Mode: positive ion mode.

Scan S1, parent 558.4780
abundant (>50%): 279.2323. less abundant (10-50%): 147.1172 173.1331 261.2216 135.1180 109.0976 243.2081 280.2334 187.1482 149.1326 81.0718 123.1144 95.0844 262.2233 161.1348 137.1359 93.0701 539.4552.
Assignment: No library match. No formula scored well. By mass alone: 173.1331 C13H17+, 149.1326 C11H17+, 147.1172 C11H15+, 93.0701 C7H9+. Retention time: 430 s.

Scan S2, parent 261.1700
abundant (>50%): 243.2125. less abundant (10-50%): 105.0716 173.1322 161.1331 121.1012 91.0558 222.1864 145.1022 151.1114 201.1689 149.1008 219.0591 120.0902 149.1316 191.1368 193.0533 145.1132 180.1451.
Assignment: Tentative composition C13H25O5+. This spectrum alone may not be enough to confirm it. Retention time: 431 s.

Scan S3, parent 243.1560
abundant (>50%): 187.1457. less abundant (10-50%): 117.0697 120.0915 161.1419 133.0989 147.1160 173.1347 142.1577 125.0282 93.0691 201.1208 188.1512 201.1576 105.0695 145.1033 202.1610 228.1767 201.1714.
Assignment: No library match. No formula scored well. Retention time: 431 s.

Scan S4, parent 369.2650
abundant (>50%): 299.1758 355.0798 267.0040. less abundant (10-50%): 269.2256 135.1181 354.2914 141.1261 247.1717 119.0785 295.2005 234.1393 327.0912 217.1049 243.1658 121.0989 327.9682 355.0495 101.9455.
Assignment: Likely siloxane background ion. A better scan would help confirm this. Retention time: 431 s.

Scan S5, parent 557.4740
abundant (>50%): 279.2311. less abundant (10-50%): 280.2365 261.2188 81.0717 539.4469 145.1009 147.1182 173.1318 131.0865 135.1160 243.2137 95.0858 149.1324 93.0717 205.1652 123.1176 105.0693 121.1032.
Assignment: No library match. No formula scored well. By mass alone: 149.1324 C11H17+, 145.1009 C11H13+, 131.0865 C10H11+, 123.1176 C9H15+, 95.0858 C7H11+. Retention time: 431 s.

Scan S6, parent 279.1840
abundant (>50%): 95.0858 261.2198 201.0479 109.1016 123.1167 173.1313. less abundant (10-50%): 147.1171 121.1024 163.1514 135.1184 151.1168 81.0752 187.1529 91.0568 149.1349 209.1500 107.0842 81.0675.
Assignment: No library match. No formula scored well. By mass alone: 147.1171 C11H15+, 123.1167 C9H15+, 109.1016 C8H13+, 95.0858 C7H11+. Retention time: 431 s.

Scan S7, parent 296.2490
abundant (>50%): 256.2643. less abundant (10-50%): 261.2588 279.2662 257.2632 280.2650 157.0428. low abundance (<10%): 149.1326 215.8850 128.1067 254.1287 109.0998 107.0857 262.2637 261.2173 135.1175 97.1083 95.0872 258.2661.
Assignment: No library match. No formula scored well. Retention time: 432 s.

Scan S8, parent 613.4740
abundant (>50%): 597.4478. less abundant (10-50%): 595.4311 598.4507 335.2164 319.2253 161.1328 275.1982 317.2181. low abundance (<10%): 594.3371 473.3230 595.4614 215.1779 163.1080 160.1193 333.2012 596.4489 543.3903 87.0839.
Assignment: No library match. No formula scored well. By mass alone: 163.1080 C6H15N2O3+, 161.1328 C12H17+. Retention time: 433 s.

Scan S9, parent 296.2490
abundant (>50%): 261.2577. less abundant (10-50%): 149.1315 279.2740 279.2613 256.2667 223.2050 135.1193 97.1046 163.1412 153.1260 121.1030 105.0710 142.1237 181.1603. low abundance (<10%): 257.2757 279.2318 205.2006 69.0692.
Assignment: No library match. No formula scored well. Retention time: 433 s.

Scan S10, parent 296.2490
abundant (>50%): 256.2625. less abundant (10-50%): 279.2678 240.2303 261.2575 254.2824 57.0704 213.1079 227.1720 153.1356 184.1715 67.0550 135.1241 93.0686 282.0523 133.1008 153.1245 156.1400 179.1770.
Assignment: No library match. No formula scored well. By mass alone: 67.0550 C5H7+, 57.0704 C4H9+. Retention time: 435 s.

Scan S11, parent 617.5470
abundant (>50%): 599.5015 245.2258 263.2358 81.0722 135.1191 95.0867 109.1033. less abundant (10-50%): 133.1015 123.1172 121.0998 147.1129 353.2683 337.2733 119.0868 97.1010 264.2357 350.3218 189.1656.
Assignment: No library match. No formula scored well. By mass alone: 147.1129 C6H15N2O2+, 133.1015 C10H13+, 123.1172 C9H15+, 97.1010 C7H13+. Retention time: 436 s.

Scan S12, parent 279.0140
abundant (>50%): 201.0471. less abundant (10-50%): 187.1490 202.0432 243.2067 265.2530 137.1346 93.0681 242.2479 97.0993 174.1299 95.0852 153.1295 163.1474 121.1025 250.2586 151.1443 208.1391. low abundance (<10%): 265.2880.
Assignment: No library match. No formula scored well. Retention time: 437 s.

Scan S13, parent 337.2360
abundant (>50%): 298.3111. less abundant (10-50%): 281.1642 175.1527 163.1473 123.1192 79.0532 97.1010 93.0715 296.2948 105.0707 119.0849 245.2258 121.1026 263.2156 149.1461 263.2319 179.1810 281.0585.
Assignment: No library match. No formula scored well. By mass alone: 105.0707 C8H9+, 97.1010 C7H13+. Retention time: 437 s.

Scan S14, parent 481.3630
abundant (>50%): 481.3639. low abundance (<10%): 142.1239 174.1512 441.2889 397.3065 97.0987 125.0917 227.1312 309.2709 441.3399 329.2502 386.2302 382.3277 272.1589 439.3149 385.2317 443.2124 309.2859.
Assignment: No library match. No formula scored well. Losses from the precursor: C3H6 to 439.3149. Retention time: 437 s.

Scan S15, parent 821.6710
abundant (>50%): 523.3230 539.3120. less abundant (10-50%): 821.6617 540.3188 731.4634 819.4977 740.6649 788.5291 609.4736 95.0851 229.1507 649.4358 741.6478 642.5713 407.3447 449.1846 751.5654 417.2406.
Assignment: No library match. No formula scored well. By mass alone: 95.0851 C7H11+. Retention time: 437 s.

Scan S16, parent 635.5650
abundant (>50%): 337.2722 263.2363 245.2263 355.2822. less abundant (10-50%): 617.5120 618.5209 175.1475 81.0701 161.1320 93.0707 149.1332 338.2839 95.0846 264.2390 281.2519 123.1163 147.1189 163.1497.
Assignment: Tentative composition C40H75O5+. Retention time: 437 s.

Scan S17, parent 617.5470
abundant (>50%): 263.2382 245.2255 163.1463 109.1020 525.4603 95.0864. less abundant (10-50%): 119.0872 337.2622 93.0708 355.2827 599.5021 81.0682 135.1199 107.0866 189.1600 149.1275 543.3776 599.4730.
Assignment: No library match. No formula scored well. By mass alone: 109.1020 C8H13+, 95.0864 C7H11+, 93.0708 C7H9+. Retention time: 437 s.

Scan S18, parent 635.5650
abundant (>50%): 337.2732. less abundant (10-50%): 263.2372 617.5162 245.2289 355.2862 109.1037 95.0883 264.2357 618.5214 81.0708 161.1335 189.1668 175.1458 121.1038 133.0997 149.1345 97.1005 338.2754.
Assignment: Tentative composition C40H75O5+. Retention time: 438 s.

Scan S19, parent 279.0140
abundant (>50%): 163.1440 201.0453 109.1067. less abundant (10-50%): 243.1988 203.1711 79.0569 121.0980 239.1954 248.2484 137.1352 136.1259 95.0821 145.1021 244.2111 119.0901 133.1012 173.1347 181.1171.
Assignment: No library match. No formula scored well. Retention time: 438 s.

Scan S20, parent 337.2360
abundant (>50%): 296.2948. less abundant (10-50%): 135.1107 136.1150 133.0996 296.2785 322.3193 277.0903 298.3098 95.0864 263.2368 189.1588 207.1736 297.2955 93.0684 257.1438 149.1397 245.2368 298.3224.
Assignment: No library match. No formula scored well. By mass alone: 149.1397 C5H17N4O+, 95.0864 C7H11+. Retention time: 439 s.

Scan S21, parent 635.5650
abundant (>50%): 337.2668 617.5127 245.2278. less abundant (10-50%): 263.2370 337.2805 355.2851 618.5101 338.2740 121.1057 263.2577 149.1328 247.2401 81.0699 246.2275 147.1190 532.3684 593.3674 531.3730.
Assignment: Tentative composition C40H75O5+. A better scan would help confirm this. Retention time: 439 s.

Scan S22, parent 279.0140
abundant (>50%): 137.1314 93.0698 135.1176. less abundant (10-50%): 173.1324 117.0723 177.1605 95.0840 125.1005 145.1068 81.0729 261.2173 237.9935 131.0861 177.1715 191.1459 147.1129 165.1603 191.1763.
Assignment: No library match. No formula scored well. Retention time: 439 s.

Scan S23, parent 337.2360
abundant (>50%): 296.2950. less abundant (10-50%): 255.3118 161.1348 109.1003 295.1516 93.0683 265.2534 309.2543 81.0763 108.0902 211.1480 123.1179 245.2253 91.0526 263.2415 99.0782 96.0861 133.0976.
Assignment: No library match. No formula scored well. By mass alone: 133.0976 C5H13N2O2+. Retention time: 439 s.

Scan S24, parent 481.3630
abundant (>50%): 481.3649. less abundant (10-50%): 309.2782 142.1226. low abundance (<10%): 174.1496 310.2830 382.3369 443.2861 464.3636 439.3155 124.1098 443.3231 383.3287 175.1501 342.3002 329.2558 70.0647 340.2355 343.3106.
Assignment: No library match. Tentative formulas, best first: C27H49N2O5+ 0.22. By mass alone: 174.1496 C9H20NO2+. Retention time: 440 s.

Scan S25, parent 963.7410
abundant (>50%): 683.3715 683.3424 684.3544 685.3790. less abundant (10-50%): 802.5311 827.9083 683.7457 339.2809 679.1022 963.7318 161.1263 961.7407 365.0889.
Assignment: Tentative composition C62H100NaO6+. Another ion of the same compound would help confirm this. Retention time: 442 s.

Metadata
Species: Lecanicillium psalliotae
MS platform: Xevo TQ MS
Sample metadata: medium: brown rice; strain: H35
Study: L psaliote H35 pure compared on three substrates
